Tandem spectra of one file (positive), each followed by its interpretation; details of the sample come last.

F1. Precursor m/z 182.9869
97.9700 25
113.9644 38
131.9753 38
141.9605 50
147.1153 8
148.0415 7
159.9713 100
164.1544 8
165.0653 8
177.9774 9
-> Likely inorganic or metal-containing ion. Estimated probability 0.80. Observed at 0.9 min.

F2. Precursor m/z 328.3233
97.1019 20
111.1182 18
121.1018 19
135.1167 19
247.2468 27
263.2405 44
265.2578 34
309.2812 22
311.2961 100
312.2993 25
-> C20H42NO2+; most likely C20H38O2 as [M+NH4]+. No structure assigned. Estimated probability 0.85. Observed at 1.0 min.
Peak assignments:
311.2961 C20H39O2+ (NH3 lost)
135.1167 C10H15+
121.1018 C9H13+
111.1182 C8H15+
97.1019 C7H13+

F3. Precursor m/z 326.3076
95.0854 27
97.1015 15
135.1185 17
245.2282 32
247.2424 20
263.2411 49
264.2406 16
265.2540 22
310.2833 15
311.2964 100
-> Ion formula C20H40NO2+; adduct and structure open. Estimated probability 0.95. Observed at 1.0 min.
Peak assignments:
265.2540 C18H33O+ (C2H7NO lost)
263.2411 C18H31O+ (C2H9NO lost)
247.2424 C18H31+ (C2H9NO2 lost)
245.2282 C18H29+ (C2H11NO2 lost)
135.1185 C10H15+
97.1015 C7H13+
95.0854 C7H11+

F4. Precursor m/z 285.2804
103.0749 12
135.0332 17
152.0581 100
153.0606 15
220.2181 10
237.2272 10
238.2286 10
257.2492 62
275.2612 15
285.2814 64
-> Ion formula C18H37O2+; adduct and structure open. Observed at 1.0 min.

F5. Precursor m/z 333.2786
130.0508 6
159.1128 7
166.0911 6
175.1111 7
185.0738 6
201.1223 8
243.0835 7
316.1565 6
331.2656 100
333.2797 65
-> Best ion formula, uncertain: C22H37O2+. This scan alone may not settle the call. Observed at 1.0 min.

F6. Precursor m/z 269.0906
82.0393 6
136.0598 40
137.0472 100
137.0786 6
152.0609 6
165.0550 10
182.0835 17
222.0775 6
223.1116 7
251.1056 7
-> Best ion formula, uncertain: C10H13N4O5+. Estimated probability 0.68. Observed at 1.0 min.
Possible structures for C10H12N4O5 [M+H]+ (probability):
Allopurinol riboside, OCC1OC(n2ncc3c(O)ncnc32)C(O)C1O: 15%
not listed: 85%
Peak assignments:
182.0835 C9H12NO3+ (CHN3O2 lost)
137.0472 C5H5N4O+
82.0393 C3H4N3+

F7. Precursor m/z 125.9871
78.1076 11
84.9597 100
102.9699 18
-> Best ion formula, uncertain: C3H6Cl2N+. This scan alone may not settle the call. Estimated probability 0.51. Observed at 1.0 min.
Peak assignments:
84.9597 CH3Cl2+ (C2H3N lost)

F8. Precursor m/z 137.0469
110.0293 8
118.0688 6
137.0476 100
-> Best ion formula, uncertain: C5H5N4O+. This scan alone may not settle the call. Observed at 1.1 min.

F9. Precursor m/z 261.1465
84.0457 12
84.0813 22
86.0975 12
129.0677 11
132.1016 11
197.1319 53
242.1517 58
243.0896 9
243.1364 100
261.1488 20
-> Best ion formula, uncertain: C11H21N2O5+. This scan alone may not settle the call. Estimated probability 0.73. Observed at 1.1 min.
Peak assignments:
261.1488 C11H21N2O5+ precursor
243.1364 C11H19N2O4+ (H2O lost)
197.1319 C10H17N2O2+ (CH2O2 + H2O lost)
132.1016 C6H14NO2+
129.0677 C5H9N2O2+
86.0975 C5H12N+
84.0813 C5H10N+
84.0457 C4H6NO+

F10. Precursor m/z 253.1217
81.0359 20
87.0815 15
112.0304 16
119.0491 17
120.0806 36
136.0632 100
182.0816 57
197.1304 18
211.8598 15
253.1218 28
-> Best ion formula, uncertain: C12H17N2O4+. This scan alone may not settle the call. Estimated probability 0.60. Observed at 1.1 min.
Possible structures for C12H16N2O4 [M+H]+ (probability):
CC(N)C(=O)NC(Cc1ccc(O)cc1)C(=O)O: 7%
H-Phe-Ser-OH, NC(Cc1ccccc1)C(=O)NC(CO)C(=O)O: 3%
not listed: 90%
Peak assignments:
253.1218 C12H17N2O4+ precursor
197.1304 C10H17N2O2+ (C2O2 lost)
182.0816 C9H12NO3+ (C3H5NO lost)
120.0806 C8H10N+
119.0491 C8H7O+
87.0815 C5H11O+
81.0359 C5H5O+

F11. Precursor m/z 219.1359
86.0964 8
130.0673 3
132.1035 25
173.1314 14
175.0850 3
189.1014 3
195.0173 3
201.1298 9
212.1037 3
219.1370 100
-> Tentatively Serylleucine, CC(C)CC(NC(=O)C(N)CO)C(=O)O or a related isomer (C9H18N2O4, [M+H]+). Likely class: Carboxylic acids and derivatives. Estimated probability 0.50. Observed at 1.1 min.
Possible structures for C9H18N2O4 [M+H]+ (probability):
Serylleucine, CC(C)CC(NC(=O)C(N)CO)C(=O)O: 50%
CC(C)CC(NC(=O)C(O)CN)C(=O)O: 7%
Ser-Ile, CCC(C)C(NC(=O)C(N)CO)C(=O)O: 5%
not listed: 38%
Peak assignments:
219.1370 C9H19N2O4+ precursor
173.1314 C8H17N2O2+ (CH2O2 lost)
132.1035 C6H14NO2+ (C3H5NO2 lost)
130.0673 C9H8N+ (H11NO4 lost)
86.0964 C5H12N+

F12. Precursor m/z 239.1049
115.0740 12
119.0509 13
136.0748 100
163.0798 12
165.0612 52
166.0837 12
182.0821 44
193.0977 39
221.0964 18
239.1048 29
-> Tentatively Gly-Tyr, NCC(=O)NC(Cc1ccc(O)cc1)C(=O)O or a related isomer (C11H14N2O4, [M+H]+). Estimated probability 0.58. Observed at 1.2 min.
Possible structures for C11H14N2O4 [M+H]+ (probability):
Gly-Tyr, NCC(=O)NC(Cc1ccc(O)cc1)C(=O)O: 58%
NCC(=O)NC(Cc1cccc(O)c1)C(=O)O (in silico): 3%
not listed: 39%
Peak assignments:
239.1048 C11H15N2O4+ precursor
193.0977 C10H13N2O2+ (CH2O2 lost)
182.0821 C9H12NO3+ (C2H3NO lost)
136.0748 C8H10NO+
119.0509 C8H7O+

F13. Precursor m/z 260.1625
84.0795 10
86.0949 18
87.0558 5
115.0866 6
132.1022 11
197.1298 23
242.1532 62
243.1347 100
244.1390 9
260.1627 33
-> Best ion formula, uncertain: C11H22N3O4+. This scan alone may not settle the call. Estimated probability 0.52. Observed at 1.3 min.
Peak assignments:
260.1627 C11H22N3O4+ precursor
243.1347 C11H19N2O4+ (NH3 lost)
242.1532 C11H20N3O3+ (H2O lost)
197.1298 C10H17N2O2+ (CH5NO2 lost)
132.1022 C6H14NO2+
115.0866 C5H11N2O+
87.0558 C3H7N2O+
84.0795 C5H10N+

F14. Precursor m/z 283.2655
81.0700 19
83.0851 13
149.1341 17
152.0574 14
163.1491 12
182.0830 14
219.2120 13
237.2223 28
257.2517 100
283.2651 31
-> Best ion formula, uncertain: C18H35O2+. Estimated probability 0.59. Observed at 1.3 min.
Possible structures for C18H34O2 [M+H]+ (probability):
Pentadecyl acrylate, C=CC(=O)OCCCCCCCCCCCCCCC: 21%
not listed: 79%
Peak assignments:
283.2651 C18H35O2+ precursor
257.2517 C16H33O2+ (C2H2 lost)
237.2223 C16H29O+ (C2H6O lost)
219.2120 C16H27+ (C2H8O2 lost)
149.1341 C11H17+
83.0851 C6H11+
81.0700 C6H9+

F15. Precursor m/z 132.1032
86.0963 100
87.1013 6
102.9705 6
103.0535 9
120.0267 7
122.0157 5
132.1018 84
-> C6H14NO2+; most likely C6H13NO2 as [M+H]+. No structure assigned. This scan alone may not settle the call. Estimated probability 0.79. Observed at 1.5 min.
Possible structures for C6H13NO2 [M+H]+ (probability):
Leucine, CC(C)CC(N)C(=O)O: 23%
not listed: 77%
Peak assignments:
132.1018 C6H14NO2+ precursor
86.0963 C5H12N+ (CH2O2 lost)

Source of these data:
Source: Mus musculus
Acquired on: maXis
Preparation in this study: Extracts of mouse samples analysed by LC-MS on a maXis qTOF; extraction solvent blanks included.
Run details: genotype: Cd8a knockout; model: MUP-uPA
Dataset: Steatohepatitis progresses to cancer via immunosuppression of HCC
